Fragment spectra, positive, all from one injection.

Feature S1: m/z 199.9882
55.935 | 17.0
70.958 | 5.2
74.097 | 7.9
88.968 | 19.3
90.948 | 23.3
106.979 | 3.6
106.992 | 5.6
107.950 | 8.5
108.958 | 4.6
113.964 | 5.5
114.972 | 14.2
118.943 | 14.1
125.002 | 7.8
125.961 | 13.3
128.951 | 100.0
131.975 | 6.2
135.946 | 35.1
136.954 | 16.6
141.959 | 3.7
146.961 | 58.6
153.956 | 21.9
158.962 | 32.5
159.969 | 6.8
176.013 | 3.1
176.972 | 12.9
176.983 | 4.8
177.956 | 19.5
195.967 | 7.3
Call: Likely inorganic or metal-containing ion. RT = 124 s

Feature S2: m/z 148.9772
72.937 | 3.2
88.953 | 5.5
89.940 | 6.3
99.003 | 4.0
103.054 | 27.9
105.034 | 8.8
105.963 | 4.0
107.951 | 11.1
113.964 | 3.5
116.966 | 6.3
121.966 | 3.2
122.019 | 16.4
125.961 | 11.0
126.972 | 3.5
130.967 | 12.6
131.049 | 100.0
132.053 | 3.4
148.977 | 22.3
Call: Likely inorganic or metal-containing ion. A better scan would help confirm this. RT = 124 s

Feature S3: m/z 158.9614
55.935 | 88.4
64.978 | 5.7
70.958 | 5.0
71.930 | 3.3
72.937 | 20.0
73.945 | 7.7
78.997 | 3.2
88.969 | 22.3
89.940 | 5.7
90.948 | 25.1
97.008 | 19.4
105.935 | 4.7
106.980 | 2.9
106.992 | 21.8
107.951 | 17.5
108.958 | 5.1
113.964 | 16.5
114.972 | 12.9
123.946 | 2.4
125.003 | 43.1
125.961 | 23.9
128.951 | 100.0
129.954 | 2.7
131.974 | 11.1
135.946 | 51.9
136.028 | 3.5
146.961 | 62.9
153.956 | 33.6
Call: Likely inorganic or metal-containing ion. RT = 119 s

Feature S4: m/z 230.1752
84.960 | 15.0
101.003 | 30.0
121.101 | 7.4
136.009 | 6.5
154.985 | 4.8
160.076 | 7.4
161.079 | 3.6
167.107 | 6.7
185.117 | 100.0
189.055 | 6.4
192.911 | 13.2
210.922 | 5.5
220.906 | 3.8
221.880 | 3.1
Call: Likely formula C12H20O3 ([M+NH4]+, ion C12H24NO3+). RT = 125 s.
Fragment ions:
  121.101 = C9H13+
  167.107 = C10H15O2+ loss of C2H9NO
  185.117 = C10H17O3+ loss of C2H7N

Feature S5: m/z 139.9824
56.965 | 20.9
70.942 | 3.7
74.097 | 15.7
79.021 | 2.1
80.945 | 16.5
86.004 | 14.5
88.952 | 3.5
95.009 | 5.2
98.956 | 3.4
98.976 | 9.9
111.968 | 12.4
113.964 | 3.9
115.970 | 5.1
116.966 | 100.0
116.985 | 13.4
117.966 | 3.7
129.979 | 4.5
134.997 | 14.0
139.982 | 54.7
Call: Likely inorganic or metal-containing ion. RT = 119 s

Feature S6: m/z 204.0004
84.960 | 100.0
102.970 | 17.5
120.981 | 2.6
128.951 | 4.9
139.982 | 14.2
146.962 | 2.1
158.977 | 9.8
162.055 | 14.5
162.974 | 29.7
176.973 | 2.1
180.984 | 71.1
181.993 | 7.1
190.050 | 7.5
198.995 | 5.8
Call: Likely inorganic or metal-containing ion. RT = 118 s

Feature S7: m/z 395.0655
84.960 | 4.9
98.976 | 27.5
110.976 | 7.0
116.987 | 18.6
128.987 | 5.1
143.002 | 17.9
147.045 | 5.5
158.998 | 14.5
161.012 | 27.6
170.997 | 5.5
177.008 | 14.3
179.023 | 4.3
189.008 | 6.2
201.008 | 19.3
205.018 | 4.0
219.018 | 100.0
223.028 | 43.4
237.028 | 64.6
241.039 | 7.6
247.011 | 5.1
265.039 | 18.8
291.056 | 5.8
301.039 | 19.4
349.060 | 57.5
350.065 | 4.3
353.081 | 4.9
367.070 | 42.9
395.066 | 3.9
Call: Likely metal adduct ion. RT = 128 s

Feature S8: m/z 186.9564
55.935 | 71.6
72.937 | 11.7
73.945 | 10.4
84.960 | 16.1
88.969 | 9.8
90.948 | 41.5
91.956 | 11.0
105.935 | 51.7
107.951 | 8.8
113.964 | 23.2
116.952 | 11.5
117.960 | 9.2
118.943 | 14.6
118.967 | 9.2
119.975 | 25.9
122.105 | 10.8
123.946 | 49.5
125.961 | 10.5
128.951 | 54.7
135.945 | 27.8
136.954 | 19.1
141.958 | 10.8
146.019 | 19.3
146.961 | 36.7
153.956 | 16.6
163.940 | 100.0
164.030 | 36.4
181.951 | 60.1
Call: Likely inorganic or metal-containing ion. RT = 122 s

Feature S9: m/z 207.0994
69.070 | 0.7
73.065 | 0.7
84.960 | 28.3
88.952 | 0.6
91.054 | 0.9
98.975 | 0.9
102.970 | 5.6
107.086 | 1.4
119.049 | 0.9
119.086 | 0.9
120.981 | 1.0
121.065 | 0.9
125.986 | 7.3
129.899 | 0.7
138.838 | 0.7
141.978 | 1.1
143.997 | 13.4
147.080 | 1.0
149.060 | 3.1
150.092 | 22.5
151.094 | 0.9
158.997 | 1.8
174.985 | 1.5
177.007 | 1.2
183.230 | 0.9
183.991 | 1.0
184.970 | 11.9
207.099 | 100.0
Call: The ion is C10H16NaO3+. This ion alone may not settle the call. RT = 125 s

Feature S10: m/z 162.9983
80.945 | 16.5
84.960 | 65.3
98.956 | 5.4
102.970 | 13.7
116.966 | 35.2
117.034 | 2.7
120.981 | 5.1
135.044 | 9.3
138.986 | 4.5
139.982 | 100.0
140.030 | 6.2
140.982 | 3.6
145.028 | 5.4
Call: Likely inorganic or metal-containing ion. A better scan would help confirm this. RT = 118 s

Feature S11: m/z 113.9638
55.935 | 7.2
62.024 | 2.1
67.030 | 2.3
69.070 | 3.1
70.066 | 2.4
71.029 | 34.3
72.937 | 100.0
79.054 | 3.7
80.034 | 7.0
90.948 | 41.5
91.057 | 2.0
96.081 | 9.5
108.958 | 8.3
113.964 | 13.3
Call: Likely iron adduct ion: FeC2H4NO+. RT = 128 s

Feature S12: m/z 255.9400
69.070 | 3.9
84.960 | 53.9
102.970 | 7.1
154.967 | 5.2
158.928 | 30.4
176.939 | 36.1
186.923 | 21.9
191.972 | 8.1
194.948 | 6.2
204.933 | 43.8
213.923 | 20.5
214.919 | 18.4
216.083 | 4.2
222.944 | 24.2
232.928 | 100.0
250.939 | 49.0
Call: Likely inorganic or metal-containing ion. RT = 127 s

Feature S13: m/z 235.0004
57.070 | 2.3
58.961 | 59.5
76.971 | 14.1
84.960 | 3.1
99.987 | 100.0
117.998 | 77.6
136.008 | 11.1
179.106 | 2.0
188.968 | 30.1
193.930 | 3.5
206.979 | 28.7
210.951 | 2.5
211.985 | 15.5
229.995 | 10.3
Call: Likely inorganic or metal-containing ion. RT = 120 s

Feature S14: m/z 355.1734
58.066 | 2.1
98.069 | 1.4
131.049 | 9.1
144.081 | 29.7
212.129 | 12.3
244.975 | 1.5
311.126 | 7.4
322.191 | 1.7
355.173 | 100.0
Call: Tentative composition C16H28NaO7+. This ion alone may not settle the call. RT = 125 s

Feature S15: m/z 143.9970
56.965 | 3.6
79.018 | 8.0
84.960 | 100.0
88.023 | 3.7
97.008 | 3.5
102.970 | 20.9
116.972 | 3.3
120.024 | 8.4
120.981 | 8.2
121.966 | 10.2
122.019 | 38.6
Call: Likely inorganic or metal-containing ion. RT = 126 s

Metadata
Instrument: Q-Exactive plus
Run details: run type: standard; method: MS1 resolution 35K, TOP4; dose: concentration level 1; material: NIH standard mixture
Project: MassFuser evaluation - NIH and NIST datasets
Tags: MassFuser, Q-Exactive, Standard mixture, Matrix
